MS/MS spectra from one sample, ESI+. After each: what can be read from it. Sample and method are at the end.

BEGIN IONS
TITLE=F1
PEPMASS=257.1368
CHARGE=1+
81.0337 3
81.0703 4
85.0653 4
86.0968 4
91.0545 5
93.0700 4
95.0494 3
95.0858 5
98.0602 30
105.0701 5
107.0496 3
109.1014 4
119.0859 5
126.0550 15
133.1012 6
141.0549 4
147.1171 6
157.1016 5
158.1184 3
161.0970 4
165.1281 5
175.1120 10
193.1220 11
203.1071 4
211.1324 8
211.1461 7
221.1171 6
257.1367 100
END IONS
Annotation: Fragments with one fitting formula: 157.1016 C12H13+, 147.1171 C11H15+, 141.0549 C7H9O3+, 133.1012 C10H13+, 119.0859 C9H11+, 109.1014 C8H13+, 105.0701 C8H9+, 98.0602 C5H8NO+, 95.0858 C7H11+, 95.0494 C6H7O+, 93.0700 C7H9+, 91.0545 C7H7+, 86.0968 C5H12N+, 85.0653 C5H9O+, 81.0703 C6H9+, 81.0337 C5H5O+. Possible markers: 91.0545 (benzyl or tropylium). Elutes at 133 s.

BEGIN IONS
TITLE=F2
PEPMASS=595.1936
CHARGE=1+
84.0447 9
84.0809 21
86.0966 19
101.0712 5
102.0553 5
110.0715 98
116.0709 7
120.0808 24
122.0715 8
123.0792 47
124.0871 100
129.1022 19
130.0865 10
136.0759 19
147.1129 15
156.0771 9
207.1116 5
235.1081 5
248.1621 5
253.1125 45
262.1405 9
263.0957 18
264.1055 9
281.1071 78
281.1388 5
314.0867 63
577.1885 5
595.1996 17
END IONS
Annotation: Fragments with one fitting formula: 156.0771 C6H10N3O2+, 147.1129 C6H15N2O2+, 136.0759 C8H10NO+, 130.0865 C6H12NO2+, 129.1022 C6H13N2O+, 124.0871 C6H10N3+, 122.0715 C6H8N3+, 120.0808 C8H10N+, 116.0709 C5H10NO2+, 110.0715 C5H8N3+, 101.0712 C4H9N2O+, 86.0966 C5H12N+, 84.0809 C5H10N+, 84.0447 C4H6NO+. Possible markers: 136.0759 (tyrosine immonium), 120.0808 (phenylalanine immonium), 110.0715 (histidine immonium). Elutes at 120 s.

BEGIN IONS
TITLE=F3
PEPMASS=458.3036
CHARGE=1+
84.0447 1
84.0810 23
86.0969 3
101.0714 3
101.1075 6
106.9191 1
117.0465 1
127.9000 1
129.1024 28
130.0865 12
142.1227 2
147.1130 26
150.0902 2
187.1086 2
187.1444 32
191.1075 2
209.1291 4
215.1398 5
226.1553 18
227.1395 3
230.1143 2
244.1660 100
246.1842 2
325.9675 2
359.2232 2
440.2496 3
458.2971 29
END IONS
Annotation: Fragments with one fitting formula: 147.1130 C6H15N2O2+, 130.0865 C6H12NO2+, 129.1024 C6H13N2O+, 101.1075 C5H13N2+, 84.0810 C5H10N+. Possible markers: 84.0810 (lysine or pipecolate immonium). Elutes at 47 s.

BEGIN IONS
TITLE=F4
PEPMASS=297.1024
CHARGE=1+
81.0449 5 C4H5N2+
84.0810 6 C5H10N+
110.0718 2
122.0715 100 C6H8N3+
123.0794 3
130.0865 3
140.0826 1
148.0430 2
148.1126 1
150.0666 3
151.0849 2
152.0692 1
163.0981 2
188.1184 3
197.0907 4
201.2501 1
204.1373 1
205.1449 2
210.0740 1
232.9271 1
233.1410 2
235.1816 2
251.0989 1
269.1072 6 C11H17N4O2S+
297.1024 84 C12H17N4O3S+ precursor
END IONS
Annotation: Tentative composition C12H17N4O3S+. Confidence 0.78. Elutes at 48 s.

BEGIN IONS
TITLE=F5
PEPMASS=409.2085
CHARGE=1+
84.0447 1
84.0811 6 C5H10N+
86.0967 20 C5H12N+
91.0545 2
98.0602 1
110.0715 2
119.0493 3
120.0810 4 C8H10N+
129.1024 2
130.0865 3
136.0760 100 C8H10NO+
143.1182 22 C7H15N2O+
147.0444 1
147.1126 2
171.1132 5 C8H15N2O2+
176.0711 1
180.0654 2
183.1135 1
200.1399 2
215.1394 4
222.0765 7 C11H12NO4+
239.1030 39 C11H15N2O4+
289.1555 1
312.1923 2
334.1771 1
391.1977 1
END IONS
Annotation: C19H29N4O6+; most likely C19H28N4O6 as [M+H]+. No structure assigned. Class: Polypeptides. Confidence 0.89. Elutes at 124 s.

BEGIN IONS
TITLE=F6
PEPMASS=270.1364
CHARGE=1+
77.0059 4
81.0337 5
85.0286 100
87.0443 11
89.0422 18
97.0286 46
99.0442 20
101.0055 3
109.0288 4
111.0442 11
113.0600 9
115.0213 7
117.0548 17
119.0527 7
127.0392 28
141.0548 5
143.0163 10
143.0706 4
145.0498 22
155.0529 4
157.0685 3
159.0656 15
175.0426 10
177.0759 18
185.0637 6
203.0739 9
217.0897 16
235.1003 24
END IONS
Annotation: Precursor loses H2O + NH3 to 235.1003. Elutes at 67 s.

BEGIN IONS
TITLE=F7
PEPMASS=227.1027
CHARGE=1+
84.0447 7 C4H6NO+
84.0810 29 C5H10N+
86.0602 12 C4H8NO+
96.0442 4 C5H6NO+
110.0234 5 C5H4NO2+
114.0547 5 C5H8NO2+
116.0707 10 C5H10NO2+
123.0551 5 C6H7N2O+
124.0394 13 C6H6NO2+
125.0709 4 C6H9N2O+
126.0548 9 C6H8NO2+
138.0551 13 C7H8NO2+
141.0659 11 C6H9N2O2+
153.0656 6 C7H9N2O2+
154.0502 31 C7H8NO3+
156.0294 14 C6H6NO4+
167.0818 4 C8H11N2O2+
168.0290 9 C7H6NO4+
181.0611 17 C8H9N2O3+
181.0968 6 C9H13N2O2+
182.0451 3 C8H8NO4+
185.0562 11 C7H9N2O4+
199.0713 4 C8H11N2O4+
200.0553 11
209.0918 14 C10H13N2O3+
209.1279 4
210.1323 27
227.1026 100 C10H15N2O4+ precursor
END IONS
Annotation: Tentative composition C10H15N2O4+. Confidence 0.82. Elutes at 38 s.

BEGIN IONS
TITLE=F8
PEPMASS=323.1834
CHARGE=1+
84.0809 10 C5H10N+
86.0143 3
86.0966 11 C5H12N+
101.1076 5 C5H13N2+
121.0651 9 C8H9O+
127.0867 100 C6H11N2O+
130.0868 5 C6H12NO2+
150.0548 5 C8H8NO2+
158.0932 3
168.9158 3
175.8116 4
176.0708 9 C10H10NO2+
219.0764 10 C11H11N2O3+
238.1553 19 C12H20N3O2+
264.1347 83 C13H18N3O3+
306.1465 5
310.3246 3
310.3579 5
END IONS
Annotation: Tentative composition C14H23N6O3+. Confidence 0.58. Elutes at 118 s.

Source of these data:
Sample origin: Mus musculus
Acquired on: Q Exactive
Preparation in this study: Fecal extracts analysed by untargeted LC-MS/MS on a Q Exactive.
Treatment: vehicle
Material: feces
Medium: normal chow diet
Study: BSH diet mouse fecal QE
MassIVE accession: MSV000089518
